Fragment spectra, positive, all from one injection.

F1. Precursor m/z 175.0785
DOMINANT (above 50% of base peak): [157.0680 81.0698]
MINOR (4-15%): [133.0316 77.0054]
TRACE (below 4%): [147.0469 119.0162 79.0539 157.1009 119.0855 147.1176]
Likely formula C8H14O2S ([M+H]+, ion C8H15O2S+). Confidence 0.82. It comes off at 57.0 min.
Peak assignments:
- m/z 77.0054 C2H5OS+ loss of C6H10O
- m/z 81.0698 C6H9+ loss of C2H6O2S
- m/z 133.0316 C5H9O2S+ loss of C3H6
- m/z 157.0680 C8H13OS+ loss of H2O

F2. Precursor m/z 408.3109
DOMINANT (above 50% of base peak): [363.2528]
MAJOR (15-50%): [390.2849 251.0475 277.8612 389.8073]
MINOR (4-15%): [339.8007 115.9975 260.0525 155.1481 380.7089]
Tentative composition C24H42NO4+. It comes off at 57.7 min.

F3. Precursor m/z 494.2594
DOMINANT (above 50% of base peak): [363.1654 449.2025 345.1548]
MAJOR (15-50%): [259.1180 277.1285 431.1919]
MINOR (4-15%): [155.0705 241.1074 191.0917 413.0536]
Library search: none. Candidate ion formulas, none certain: C22H40NO11+, score 0.56. Assuming C22H40NO11+: peaks explained: 449.2025 C20H33O11+, 431.1919 C20H31O10+, 363.1654 C16H27O9+, 345.1548 C16H25O8+, 277.1285 C12H21O7+, 259.1180 C12H19O6+, 241.1074 C12H17O5+, 191.0917 C8H15O5+, 155.0705 C8H11O3+. Mass differences fit C2H7N to 449.2025. It comes off at 58.3 min.

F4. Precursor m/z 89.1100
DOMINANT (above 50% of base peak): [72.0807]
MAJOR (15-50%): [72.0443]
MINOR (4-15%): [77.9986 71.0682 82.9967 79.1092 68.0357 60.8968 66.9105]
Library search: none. Formula: undetermined. It comes off at 58.5 min.

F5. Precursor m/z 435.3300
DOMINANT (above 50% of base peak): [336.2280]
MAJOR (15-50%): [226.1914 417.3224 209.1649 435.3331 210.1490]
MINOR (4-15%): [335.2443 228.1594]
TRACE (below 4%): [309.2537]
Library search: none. Candidate ion formulas, none certain: C24H43N4O3+, score 0.57. If right, neutral C24H42N4O3, [M+H]+. Assuming C24H43N4O3+: fragments: 417.3224 C24H41N4O2+, 336.2280 C18H30N3O3+, 335.2443 C18H31N4O2+, 228.1594 C12H22NO3+, 226.1914 C12H24N3O+, 210.1490 C12H20NO2+, 209.1649 C12H21N2O+. It comes off at 58.7 min.

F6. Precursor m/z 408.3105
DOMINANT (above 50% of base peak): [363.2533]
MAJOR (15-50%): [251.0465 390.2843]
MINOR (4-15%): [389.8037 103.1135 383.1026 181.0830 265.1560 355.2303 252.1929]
Tentative composition C24H42NO4+. It comes off at 58.9 min.

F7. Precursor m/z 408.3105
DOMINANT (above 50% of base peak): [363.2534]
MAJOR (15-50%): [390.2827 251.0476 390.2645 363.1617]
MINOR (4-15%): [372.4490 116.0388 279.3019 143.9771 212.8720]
Tentative composition C24H42NO4+. It comes off at 59.9 min.

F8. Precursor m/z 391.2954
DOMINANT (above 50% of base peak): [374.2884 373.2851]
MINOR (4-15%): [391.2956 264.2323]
Tentative composition C23H39N2O3+. Some main peaks are unassigned, so the spectrum may be mixed. It comes off at 60.4 min.

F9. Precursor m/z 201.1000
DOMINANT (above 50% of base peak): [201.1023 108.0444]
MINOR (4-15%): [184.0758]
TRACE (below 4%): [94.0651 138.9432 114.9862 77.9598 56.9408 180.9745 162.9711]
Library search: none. Candidate ion formulas, none certain: C5H18N2O4P+, score 0.09. It comes off at 60.8 min.

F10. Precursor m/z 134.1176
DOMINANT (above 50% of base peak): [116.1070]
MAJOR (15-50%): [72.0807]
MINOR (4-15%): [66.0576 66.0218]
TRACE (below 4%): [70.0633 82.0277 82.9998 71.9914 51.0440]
Likely formula C6H15NO2 ([M+H]+, ion C6H16NO2+). Confidence 0.89. It comes off at 61.5 min.
Peak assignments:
- m/z 72.0807 C4H10N+ loss of C2H6O2
- m/z 116.1070 C6H14NO+ loss of H2O
Candidates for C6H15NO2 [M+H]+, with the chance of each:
- Ethyl diethanolamine, CCN(CCO)CCO 0.15
- not listed 0.85

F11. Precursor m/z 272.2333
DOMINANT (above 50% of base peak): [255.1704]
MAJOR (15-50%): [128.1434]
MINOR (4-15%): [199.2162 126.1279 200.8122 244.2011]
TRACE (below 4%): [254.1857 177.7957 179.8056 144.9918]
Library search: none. Formula: undetermined. It comes off at 61.6 min.

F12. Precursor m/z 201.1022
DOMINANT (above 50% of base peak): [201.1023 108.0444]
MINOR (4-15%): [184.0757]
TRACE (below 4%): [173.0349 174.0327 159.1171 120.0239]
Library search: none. Candidate ion formulas, none certain: C12H13N2O+, score 0.96. If right, neutral C12H12N2O, [M+H]+. Assuming C12H13N2O+: main product ions: 184.0757 C12H10NO+, 108.0444 C6H6NO+. Mass differences fit NH3 to 184.0757. It comes off at 62.4 min.

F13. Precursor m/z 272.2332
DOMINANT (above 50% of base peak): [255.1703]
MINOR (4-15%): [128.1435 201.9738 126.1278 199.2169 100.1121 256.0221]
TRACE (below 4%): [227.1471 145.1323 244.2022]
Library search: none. Formula: undetermined. It comes off at 63.9 min.

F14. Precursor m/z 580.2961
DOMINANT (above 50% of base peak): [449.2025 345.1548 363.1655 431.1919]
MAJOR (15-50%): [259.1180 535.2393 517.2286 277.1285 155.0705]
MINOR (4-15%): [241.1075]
Likely formula C26H42O13 ([M+NH4]+, ion C26H46NO13+). Class: Carboxylic acids and derivatives. Confidence 0.88. It comes off at 65.0 min.
Peak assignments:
- m/z 155.0705 C8H11O3+
- m/z 241.1075 C12H17O5+
- m/z 259.1180 C12H19O6+
- m/z 277.1285 C12H21O7+
- m/z 345.1548 C16H25O8+
- m/z 363.1655 C16H27O9+
- m/z 431.1919 C20H31O10+ loss of C6H15NO3
- m/z 449.2025 C20H33O11+ loss of C6H13NO2
- m/z 517.2286 C24H37O12+ loss of C2H9NO
- m/z 535.2393 C24H39O13+ loss of C2H7N
Candidates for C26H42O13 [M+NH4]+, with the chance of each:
- CCOC(=O)CC(C)OC(=O)CC(C)OC(=O)CC(C)OC(=O)CC(C)OC(=O)CC(C)OC(=O)CC(C)O (in silico) 0.18
- not listed 0.82

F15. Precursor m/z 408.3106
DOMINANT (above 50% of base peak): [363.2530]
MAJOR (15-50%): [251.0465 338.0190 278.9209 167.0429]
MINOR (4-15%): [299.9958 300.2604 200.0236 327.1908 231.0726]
Tentative composition C24H42NO4+. It comes off at 65.2 min.

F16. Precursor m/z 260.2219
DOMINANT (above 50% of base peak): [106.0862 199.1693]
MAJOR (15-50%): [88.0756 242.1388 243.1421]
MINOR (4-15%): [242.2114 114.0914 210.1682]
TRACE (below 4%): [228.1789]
Tentatively N,N-bis(2-hydroxyethyl)decanamide, CCCCCCCCCC(=O)N(CCO)CCO or a related isomer (C14H29NO3, [M+H]+). Class: Fatty Acyls. Confidence 0.52. It comes off at 65.7 min.
Peak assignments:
- m/z 88.0756 C4H10NO+ loss of C10H20O2
- m/z 106.0862 C4H12NO2+ loss of C10H18O
- m/z 114.0914 C6H12NO+ loss of C8H18O2
- m/z 199.1693 C12H23O2+ loss of C2H7NO
- m/z 242.2114 C14H28NO2+ loss of H2O
Candidates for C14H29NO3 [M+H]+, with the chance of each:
- N,N-bis(2-hydroxyethyl)decanamide, CCCCCCCCCC(=O)N(CCO)CCO 0.44
- not listed 0.56

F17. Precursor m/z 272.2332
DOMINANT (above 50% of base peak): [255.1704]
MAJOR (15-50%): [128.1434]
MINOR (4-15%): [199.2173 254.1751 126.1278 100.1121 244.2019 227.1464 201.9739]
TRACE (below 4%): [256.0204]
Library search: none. Formula: undetermined. It comes off at 65.8 min.

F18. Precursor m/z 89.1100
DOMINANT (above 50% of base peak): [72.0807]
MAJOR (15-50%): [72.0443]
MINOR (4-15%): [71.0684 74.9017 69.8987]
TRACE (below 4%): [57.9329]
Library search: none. Formula: undetermined. It comes off at 65.9 min.

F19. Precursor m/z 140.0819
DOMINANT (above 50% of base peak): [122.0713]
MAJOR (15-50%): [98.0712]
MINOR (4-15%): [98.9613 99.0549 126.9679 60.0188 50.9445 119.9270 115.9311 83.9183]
Tentative composition C6H10N3O+. The call may need more than this one scan. Confidence 0.60. It comes off at 68.0 min.
Peak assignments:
- m/z 98.0712 C4H8N3+ loss of C2H2O
- m/z 99.0549 C4H7N2O+ loss of C2H3N
- m/z 122.0713 C6H8N3+ loss of H2O

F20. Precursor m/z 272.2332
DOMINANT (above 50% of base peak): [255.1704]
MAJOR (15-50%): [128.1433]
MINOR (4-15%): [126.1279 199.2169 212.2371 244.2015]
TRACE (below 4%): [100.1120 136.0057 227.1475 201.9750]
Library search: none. Formula: undetermined. It comes off at 69.4 min.

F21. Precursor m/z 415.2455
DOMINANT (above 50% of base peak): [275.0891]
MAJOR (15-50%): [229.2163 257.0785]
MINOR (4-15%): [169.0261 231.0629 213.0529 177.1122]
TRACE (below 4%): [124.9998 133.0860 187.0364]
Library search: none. Candidate ion formulas, none certain: C18H40O8P+, score 0.57. If right, neutral C18H39O8P, [M+H]+. Assuming C18H40O8P+: fragments: 275.0891 C8H20O8P+, 257.0785 C8H18O7P+, 231.0629 C6H16O7P+, 229.2163 C14H29O2+, 213.0529 C6H14O6P+, 177.1122 C8H17O4+, 169.0261 C4H10O5P+. It comes off at 71.3 min.

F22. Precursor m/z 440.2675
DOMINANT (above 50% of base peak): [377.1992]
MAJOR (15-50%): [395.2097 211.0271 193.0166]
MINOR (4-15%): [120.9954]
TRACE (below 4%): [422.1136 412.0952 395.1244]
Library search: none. Candidate ion formulas, none certain: C20H42NO7S+, score 0.50. Mass differences fit C2H7N to 395.2097. It comes off at 71.5 min.

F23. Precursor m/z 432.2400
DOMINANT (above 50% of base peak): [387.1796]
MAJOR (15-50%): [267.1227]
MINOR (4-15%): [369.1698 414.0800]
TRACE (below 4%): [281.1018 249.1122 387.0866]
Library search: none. Candidate ion formulas, none certain: C24H34NO6+, score 0.10. It comes off at 71.9 min.

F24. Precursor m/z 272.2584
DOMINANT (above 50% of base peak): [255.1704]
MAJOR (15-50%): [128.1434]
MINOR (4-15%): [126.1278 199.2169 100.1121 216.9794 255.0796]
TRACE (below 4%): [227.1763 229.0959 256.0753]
Tentative composition C16H34NO2+. Some main peaks are unassigned, so the spectrum may be mixed. It comes off at 72.5 min.

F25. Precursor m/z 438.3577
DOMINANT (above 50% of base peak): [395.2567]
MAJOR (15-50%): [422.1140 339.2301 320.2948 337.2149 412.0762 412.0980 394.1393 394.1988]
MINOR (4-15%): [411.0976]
Tentative composition C26H48NO4+. Some main peaks are unassigned, so the spectrum may be mixed. It comes off at 74.4 min.

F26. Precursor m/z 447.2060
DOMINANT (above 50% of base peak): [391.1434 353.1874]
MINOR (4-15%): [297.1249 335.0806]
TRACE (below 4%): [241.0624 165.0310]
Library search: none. Candidate ion formulas, none certain: C22H31N4O4S+, score 0.11. Mass differences fit C4H8 to 391.1434. It comes off at 74.8 min.

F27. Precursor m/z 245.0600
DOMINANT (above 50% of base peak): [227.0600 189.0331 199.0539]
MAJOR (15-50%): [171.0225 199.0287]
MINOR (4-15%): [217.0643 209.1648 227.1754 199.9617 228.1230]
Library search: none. Formula: undetermined. Mass differences fit CO to 217.0643, CH2O2 to 199.0539. It comes off at 74.9 min.

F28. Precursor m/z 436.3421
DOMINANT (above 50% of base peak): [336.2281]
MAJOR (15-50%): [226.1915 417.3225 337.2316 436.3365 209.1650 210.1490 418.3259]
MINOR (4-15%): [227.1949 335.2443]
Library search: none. Candidate ion formulas, none certain: C26H46NO4+, score 0.40. It comes off at 75.2 min.

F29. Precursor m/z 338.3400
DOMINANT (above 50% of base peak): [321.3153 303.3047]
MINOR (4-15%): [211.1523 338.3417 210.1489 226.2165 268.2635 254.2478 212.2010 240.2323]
Tentative composition C22H44NO+. Confidence 0.90. It comes off at 75.3 min.
Peak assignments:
- m/z 212.2010 C13H26NO+ loss of C9H18
- m/z 226.2165 C14H28NO+ loss of C8H16
- m/z 240.2323 C15H30NO+ loss of C7H14
- m/z 254.2478 C16H32NO+ loss of C6H12
- m/z 268.2635 C17H34NO+ loss of C5H10
- m/z 303.3047 C22H39+ loss of H2O + NH3
- m/z 321.3153 C22H41O+ loss of NH3
- m/z 338.3417 C22H44NO+ (precursor)

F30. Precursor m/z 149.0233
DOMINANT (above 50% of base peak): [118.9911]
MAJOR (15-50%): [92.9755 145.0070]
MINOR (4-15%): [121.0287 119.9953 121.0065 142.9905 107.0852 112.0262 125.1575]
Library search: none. Formula: undetermined. Mass differences fit CO to 121.0287. It comes off at 75.8 min.

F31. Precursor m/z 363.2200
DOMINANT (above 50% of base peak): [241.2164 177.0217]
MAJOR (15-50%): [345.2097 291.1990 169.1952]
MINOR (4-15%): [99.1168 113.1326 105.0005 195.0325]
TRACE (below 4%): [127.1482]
Likely formula C18H34O5S ([M+H]+, ion C18H35O5S+). Class: Carboxylic acids and derivatives. Confidence 0.86. It comes off at 76.0 min.
Peak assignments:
- m/z 99.1168 C7H15+
- m/z 105.0005 C3H5O2S+
- m/z 113.1326 C8H17+
- m/z 169.1952 C12H25+ loss of C6H10O5S
- m/z 177.0217 C6H9O4S+ loss of C12H26O
- m/z 195.0325 C6H11O5S+ loss of C12H24
- m/z 241.2164 C15H29O2+ loss of C3H6O3S
- m/z 291.1990 C15H31O3S+ loss of C3H4O2
- m/z 345.2097 C18H33O4S+ loss of H2O

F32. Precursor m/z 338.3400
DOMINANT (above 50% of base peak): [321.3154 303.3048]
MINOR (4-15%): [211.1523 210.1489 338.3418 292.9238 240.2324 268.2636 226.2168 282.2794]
Tentative composition C22H44NO+. Confidence 0.90. It comes off at 76.1 min.
Peak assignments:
- m/z 226.2168 C14H28NO+ loss of C8H16
- m/z 240.2324 C15H30NO+ loss of C7H14
- m/z 268.2636 C17H34NO+ loss of C5H10
- m/z 282.2794 C18H36NO+ loss of C4H8
- m/z 303.3048 C22H39+ loss of H2O + NH3
- m/z 321.3154 C22H41O+ loss of NH3
- m/z 338.3418 C22H44NO+ (precursor)

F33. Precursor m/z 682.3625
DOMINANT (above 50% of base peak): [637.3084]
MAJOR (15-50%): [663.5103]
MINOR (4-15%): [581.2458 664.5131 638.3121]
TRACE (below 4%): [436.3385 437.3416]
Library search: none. Candidate ion formulas, none certain: C31H56NO15+, score 0.13. Mass differences fit C2H7N to 637.3084. It comes off at 76.9 min.

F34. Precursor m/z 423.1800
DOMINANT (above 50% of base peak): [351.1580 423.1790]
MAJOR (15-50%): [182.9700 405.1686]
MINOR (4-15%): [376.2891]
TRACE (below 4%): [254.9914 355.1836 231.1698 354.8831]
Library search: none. Candidate ion formulas, none certain: C17H31N2O8S+, score 0.28. Mass differences fit H2O to 405.1686. It comes off at 77.0 min.

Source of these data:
Source given for the study: environmental samples
Acquired on: LTQ Orbitrap Velos Pro
Study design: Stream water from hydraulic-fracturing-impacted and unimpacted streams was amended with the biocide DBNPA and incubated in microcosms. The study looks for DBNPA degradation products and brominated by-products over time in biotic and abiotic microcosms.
Sample metadata: material: stream water; treatment: DBNPA biocide; setting: Alex Branch stream; time: day 7; microcosm type: abiotic; health: hydraulic fracturing impacted
Title: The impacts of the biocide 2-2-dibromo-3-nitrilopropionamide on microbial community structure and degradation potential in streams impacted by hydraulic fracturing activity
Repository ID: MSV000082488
